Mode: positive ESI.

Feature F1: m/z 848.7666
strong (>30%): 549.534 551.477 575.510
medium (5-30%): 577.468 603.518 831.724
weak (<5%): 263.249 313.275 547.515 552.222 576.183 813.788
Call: Tentative composition C53H102NO6+. Retention time: 27.6 min.
Assigned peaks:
  m/z 577.468 C35H63NO5+•

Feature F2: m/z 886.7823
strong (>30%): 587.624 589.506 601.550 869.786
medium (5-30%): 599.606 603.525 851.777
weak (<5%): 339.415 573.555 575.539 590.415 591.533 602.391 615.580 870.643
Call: Tentative composition C56H104NO6+. Retention time: 27.3 min.

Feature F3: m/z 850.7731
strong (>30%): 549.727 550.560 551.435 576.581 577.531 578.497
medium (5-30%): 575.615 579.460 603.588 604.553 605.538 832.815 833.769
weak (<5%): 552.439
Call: Tentative composition C53H102NO6+. What was isolated is the M+2 isotope of that ion. Retention time: 27.5 min.

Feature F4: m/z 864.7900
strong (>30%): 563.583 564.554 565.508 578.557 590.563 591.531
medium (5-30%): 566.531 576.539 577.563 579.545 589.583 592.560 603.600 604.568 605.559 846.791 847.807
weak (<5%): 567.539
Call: Ion formula C54H104NO6+; adduct and structure open. What was isolated is the M+2 isotope of that ion. Retention time: 27.8 min.

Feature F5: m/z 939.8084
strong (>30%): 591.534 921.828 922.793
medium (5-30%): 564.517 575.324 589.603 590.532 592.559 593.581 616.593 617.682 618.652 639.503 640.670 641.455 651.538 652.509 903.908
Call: Tentative composition C59H107N2O6+. This ion alone may not settle the call. Retention time: 27.3 min.

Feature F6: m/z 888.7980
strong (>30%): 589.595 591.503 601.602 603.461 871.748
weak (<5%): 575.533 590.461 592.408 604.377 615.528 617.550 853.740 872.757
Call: Tentative composition C56H106NO6+. Retention time: 27.7 min.

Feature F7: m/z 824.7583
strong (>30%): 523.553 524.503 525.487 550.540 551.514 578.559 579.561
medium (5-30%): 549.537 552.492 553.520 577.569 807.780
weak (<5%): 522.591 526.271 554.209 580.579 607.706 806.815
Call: Tentative composition C51H100NO6+. What was isolated is the M+2 isotope of that ion. Retention time: 27.5 min.

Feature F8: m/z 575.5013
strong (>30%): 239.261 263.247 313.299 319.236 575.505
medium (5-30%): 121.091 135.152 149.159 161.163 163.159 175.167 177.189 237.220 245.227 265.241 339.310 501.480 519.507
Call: Ion formula C37H67O4+; adduct and structure open. This scan alone may not settle the call. Some main peaks are unassigned, so the spectrum may be mixed. Retention time: 27.5 min.

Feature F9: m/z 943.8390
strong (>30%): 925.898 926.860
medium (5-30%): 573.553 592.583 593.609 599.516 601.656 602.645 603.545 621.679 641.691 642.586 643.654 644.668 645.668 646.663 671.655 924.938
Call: Tentative composition C59H111N2O6+. This ion alone may not settle the call. Retention time: 28.0 min.

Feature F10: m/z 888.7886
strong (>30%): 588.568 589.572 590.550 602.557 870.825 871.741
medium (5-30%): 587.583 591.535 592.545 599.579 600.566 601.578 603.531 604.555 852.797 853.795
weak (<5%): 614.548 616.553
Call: Tentative composition C56H104NO6+. What was isolated is the M+2 isotope of that ion. Retention time: 27.4 min.

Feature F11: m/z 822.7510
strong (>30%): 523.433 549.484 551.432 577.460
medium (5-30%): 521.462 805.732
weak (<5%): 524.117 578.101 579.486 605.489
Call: Tentative composition C51H100NO6+. This scan alone may not settle the call. Retention time: 27.6 min.

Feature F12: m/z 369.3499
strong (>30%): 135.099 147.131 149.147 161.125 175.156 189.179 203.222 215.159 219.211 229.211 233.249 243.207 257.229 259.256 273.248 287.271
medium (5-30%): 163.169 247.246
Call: Tentative composition C27H45+. This scan alone may not settle the call. Some main peaks are unassigned, so the spectrum may be mixed. Retention time: 28.0 min.

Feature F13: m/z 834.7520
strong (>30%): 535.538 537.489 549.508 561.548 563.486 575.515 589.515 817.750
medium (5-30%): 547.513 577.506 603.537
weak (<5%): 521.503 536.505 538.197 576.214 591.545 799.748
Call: Ion formula C52H100NO6+; adduct and structure open. Retention time: 27.3 min.

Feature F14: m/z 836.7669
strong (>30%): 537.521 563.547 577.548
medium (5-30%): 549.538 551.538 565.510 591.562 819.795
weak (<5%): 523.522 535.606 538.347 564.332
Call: Tentative composition C52H102NO6+. This scan alone may not settle the call. Retention time: 27.7 min.

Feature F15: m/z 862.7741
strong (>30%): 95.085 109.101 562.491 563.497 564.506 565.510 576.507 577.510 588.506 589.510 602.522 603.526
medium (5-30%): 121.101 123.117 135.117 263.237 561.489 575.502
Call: Tentative composition C54H102NO6+. What was isolated is the M+2 isotope of that ion. Retention time: 27.3 min.

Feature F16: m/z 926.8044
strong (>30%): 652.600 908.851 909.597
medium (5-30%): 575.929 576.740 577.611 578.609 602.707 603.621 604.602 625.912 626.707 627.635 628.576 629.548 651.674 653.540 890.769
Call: Tentative composition C59H106NO6+. What was isolated is the M+2 isotope of that ion. Retention time: 27.3 min.

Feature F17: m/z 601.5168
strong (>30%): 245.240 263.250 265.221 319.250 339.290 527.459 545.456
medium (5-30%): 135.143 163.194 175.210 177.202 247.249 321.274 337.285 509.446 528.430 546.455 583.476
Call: Tentative composition C39H69O4+. This scan alone may not settle the call. Some main peaks are unassigned, so the spectrum may be mixed. Retention time: 27.5 min.

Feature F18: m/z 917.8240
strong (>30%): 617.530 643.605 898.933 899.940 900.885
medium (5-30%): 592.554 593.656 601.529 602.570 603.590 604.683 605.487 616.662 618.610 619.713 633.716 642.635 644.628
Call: Tentative composition C57H109N2O6+. This scan alone may not settle the call. Retention time: 28.0 min.

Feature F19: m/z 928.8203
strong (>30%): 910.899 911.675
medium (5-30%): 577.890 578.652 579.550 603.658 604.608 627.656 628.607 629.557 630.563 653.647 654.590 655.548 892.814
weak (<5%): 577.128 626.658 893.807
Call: Tentative composition C59H108NO6+. What was isolated is the M+2 isotope of that ion. Retention time: 27.8 min.

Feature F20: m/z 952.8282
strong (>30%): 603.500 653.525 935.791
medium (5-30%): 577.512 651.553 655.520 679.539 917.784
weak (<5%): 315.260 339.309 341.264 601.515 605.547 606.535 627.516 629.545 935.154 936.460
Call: Tentative composition C61H110NO6+. Retention time: 27.8 min.

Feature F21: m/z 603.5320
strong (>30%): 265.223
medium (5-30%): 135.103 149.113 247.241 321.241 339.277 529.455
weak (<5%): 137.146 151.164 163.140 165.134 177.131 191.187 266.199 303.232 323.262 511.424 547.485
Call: Ion formula C39H71O4+; adduct and structure open. This scan alone may not settle the call. Some main peaks are unassigned, so the spectrum may be mixed. Retention time: 28.0 min.

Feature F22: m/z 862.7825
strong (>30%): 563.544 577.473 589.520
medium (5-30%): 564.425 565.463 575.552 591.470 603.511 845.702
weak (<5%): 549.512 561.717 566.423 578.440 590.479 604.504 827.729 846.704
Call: Ion formula C54H104NO6+; adduct and structure open. Retention time: 27.7 min.

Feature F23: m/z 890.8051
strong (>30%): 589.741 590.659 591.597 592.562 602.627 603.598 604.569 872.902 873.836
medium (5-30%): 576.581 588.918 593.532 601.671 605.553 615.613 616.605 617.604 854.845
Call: Tentative composition C56H106NO6+. What was isolated is the M+2 isotope of that ion. Retention time: 27.8 min.

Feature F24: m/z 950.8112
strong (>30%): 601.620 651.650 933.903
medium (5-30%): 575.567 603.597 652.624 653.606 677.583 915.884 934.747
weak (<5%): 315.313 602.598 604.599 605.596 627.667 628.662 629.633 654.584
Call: Tentative composition C61H108NO6+. This scan alone may not settle the call. Some main peaks are unassigned, so the spectrum may be mixed. Retention time: 27.3 min.

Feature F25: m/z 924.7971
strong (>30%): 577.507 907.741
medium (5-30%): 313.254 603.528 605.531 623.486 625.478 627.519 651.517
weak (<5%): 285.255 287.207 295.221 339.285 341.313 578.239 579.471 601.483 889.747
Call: Tentative composition C59H106NO6+. Retention time: 27.6 min.
Assigned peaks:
  m/z 577.507 C36H67NO4+•

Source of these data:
Source: Homo sapiens
Preparation in this study: Modified Folch chloroform/methanol extraction of 25 µL plasma; reversed-phase CSH C18 LC with positive ESI on an LTQ Orbitrap Velos; Agilent 6560 IM-QTOF also used.
Study design: Plasma lipidomics of two patient cohorts sampled before and one hour after an intervention: exercise treadmill testing or a planned myocardial infarction. Each patient serves as their own control.
Run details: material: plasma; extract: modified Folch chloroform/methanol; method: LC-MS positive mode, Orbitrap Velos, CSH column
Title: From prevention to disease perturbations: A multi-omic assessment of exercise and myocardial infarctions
